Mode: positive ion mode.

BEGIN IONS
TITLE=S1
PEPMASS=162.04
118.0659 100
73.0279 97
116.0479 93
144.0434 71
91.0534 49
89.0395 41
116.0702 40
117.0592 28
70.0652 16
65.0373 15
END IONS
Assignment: Formula: undetermined. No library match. Eluted at 337 s.

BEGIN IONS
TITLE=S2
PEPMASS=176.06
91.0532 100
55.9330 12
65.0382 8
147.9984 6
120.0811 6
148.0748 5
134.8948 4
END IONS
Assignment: Reads as inorganic or metal-containing ion. A better scan would help confirm this. Eluted at 337 s.

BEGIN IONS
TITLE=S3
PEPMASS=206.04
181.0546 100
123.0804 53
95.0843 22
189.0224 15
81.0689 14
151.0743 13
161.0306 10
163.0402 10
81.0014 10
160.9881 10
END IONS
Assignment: Formula: undetermined. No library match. Eluted at 340 s.

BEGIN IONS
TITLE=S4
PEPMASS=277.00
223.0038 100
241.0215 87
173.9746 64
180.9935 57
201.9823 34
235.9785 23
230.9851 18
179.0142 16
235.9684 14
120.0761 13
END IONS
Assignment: Reads as inorganic or metal-containing ion. A better scan would help confirm this. Eluted at 341 s.

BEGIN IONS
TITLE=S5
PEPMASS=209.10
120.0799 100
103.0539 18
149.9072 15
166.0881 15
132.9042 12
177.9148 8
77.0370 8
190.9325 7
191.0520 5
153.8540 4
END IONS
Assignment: Reads as inorganic or metal-containing ion. A better scan would help confirm this. Eluted at 341 s.

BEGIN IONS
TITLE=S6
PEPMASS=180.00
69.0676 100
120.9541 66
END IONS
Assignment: Reads as inorganic or metal-containing ion. A better scan would help confirm this. Eluted at 346 s.

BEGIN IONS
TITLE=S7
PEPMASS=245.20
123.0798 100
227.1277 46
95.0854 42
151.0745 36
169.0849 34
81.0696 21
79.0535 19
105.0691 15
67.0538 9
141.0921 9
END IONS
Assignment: Reads as inorganic or metal-containing ion. A better scan would help confirm this. Eluted at 347 s.

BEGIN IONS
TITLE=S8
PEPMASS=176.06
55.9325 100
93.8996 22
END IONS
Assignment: Reads as inorganic or metal-containing ion. A better scan would help confirm this. Eluted at 347 s.

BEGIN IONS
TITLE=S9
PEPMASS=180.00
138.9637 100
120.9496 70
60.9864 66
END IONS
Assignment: Reads as inorganic or metal-containing ion. Eluted at 349 s.

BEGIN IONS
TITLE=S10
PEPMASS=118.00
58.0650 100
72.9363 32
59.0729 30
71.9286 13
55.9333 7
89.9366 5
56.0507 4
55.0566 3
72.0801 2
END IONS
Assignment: Reads as inorganic or metal-containing ion. A better scan would help confirm this. Eluted at 351 s.

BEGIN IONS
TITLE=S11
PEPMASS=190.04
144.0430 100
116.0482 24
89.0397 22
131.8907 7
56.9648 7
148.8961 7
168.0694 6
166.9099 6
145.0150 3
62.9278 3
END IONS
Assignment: Reads as inorganic or metal-containing ion. A better scan would help confirm this. Eluted at 353 s.

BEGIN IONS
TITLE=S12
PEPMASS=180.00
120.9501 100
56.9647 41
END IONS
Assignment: Reads as inorganic or metal-containing ion. A better scan would help confirm this. Eluted at 354 s.

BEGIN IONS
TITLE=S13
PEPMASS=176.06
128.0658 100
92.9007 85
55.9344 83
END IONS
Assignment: Reads as inorganic or metal-containing ion. A better scan would help confirm this. Eluted at 358 s.

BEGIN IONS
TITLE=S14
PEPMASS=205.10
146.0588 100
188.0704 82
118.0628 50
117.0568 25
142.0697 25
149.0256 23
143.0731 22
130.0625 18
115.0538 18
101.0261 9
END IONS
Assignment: Low-mass fragments fit 115.0538 C9H7+. Formula: undetermined. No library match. Eluted at 359 s.

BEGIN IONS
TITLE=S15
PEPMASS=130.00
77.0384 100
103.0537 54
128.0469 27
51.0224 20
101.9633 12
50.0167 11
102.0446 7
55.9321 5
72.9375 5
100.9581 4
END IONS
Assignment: Reads as inorganic or metal-containing ion. A better scan would help confirm this. Eluted at 362 s.

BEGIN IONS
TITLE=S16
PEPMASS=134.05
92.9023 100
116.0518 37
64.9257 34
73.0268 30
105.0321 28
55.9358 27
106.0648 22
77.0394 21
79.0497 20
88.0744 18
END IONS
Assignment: Reads as inorganic or metal-containing ion. A better scan would help confirm this. Eluted at 363 s.

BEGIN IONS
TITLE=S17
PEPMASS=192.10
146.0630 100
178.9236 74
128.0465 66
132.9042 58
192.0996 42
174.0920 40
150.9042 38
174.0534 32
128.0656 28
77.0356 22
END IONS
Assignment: Reads as inorganic or metal-containing ion. A better scan would help confirm this. The spectrum may be mixed. Eluted at 364 s.

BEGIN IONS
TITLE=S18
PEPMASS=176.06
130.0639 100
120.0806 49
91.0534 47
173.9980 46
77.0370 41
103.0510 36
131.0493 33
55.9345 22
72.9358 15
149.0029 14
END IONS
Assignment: Reads as inorganic or metal-containing ion. A better scan would help confirm this. Eluted at 366 s.

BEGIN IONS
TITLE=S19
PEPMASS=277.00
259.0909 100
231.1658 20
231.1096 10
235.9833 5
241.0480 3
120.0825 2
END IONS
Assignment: Reads as inorganic or metal-containing ion. A better scan would help confirm this. Eluted at 372 s.

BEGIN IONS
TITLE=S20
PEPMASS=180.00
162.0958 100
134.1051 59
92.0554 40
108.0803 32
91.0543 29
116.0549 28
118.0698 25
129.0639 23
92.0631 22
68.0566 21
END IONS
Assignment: Reads as inorganic or metal-containing ion. A better scan would help confirm this. Eluted at 372 s.

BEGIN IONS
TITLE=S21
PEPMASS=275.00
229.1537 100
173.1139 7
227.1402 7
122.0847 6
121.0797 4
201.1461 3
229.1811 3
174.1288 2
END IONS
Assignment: Reads as inorganic or metal-containing ion. A better scan would help confirm this. Eluted at 373 s.

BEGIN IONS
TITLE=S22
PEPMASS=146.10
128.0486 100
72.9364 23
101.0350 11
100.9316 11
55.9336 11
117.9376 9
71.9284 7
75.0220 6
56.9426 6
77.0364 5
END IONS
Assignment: Reads as inorganic or metal-containing ion. A better scan would help confirm this. Eluted at 374 s.

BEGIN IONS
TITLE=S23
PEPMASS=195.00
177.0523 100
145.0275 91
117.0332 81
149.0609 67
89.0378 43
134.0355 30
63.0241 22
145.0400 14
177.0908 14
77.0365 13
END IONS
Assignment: Low-mass fragments fit 117.0332 C8H5O+. Formula: undetermined. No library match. Eluted at 375 s.

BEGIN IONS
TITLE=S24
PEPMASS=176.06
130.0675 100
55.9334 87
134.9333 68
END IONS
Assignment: Reads as inorganic or metal-containing ion. A better scan would help confirm this. Eluted at 376 s.

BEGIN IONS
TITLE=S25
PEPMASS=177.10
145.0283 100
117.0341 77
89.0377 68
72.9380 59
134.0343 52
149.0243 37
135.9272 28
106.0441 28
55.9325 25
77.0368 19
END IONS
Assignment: Reads as inorganic or metal-containing ion. A better scan would help confirm this. Eluted at 377 s.

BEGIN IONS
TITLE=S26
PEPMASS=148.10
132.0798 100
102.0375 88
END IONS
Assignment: Reads as inorganic or metal-containing ion. A better scan would help confirm this. Eluted at 384 s.

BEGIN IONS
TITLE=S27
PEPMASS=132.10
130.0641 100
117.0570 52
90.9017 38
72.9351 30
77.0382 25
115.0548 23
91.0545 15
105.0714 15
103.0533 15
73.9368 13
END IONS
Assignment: Formula: undetermined. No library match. The spectrum may be mixed. Eluted at 385 s.

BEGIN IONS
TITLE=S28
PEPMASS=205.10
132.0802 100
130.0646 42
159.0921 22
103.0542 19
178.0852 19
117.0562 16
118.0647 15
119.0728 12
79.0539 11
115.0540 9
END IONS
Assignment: Low-mass fragments fit 115.0540 C9H7+, 103.0542 C8H7+, 79.0539 C6H7+. Formula: undetermined. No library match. Eluted at 385 s.

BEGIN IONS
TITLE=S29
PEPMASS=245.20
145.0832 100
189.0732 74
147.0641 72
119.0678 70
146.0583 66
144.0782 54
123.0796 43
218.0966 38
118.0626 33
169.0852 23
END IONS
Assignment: Reads as inorganic or metal-containing ion. A better scan would help confirm this. Eluted at 386 s.

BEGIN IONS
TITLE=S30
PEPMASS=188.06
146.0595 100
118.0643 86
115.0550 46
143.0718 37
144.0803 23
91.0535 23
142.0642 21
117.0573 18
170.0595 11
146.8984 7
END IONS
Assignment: Reads as inorganic or metal-containing ion. A better scan would help confirm this. Eluted at 386 s.

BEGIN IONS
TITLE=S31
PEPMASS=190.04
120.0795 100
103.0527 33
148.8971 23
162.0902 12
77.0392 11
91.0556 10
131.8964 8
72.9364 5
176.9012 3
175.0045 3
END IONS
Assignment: Reads as inorganic or metal-containing ion. A better scan would help confirm this. Eluted at 386 s.

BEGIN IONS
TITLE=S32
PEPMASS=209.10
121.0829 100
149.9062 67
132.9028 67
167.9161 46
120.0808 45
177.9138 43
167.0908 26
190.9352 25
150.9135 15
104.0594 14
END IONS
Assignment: Reads as inorganic or metal-containing ion. A better scan would help confirm this. The spectrum may be mixed. Eluted at 388 s.

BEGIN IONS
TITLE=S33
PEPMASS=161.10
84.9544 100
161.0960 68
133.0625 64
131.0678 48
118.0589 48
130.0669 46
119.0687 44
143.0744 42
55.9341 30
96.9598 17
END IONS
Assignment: Reads as inorganic or metal-containing ion. A better scan would help confirm this. Eluted at 390 s.

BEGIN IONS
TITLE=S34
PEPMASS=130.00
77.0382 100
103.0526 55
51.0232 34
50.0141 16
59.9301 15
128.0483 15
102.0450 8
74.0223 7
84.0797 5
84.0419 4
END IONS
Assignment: Reads as inorganic or metal-containing ion. A better scan would help confirm this. Eluted at 390 s.

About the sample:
Source: Mus musculus
Mass spectrometer: ABI Sciex 5600 TripleTOF
Preparation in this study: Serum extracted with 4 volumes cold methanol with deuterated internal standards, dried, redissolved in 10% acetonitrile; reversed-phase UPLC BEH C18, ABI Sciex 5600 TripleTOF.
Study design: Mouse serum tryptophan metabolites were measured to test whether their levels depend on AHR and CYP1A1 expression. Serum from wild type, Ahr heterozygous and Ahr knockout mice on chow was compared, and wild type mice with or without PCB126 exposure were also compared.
Genotype: Ahr heterozygous (Ahr+/-)
Treatment: none (chow diet)
Material: serum
Sample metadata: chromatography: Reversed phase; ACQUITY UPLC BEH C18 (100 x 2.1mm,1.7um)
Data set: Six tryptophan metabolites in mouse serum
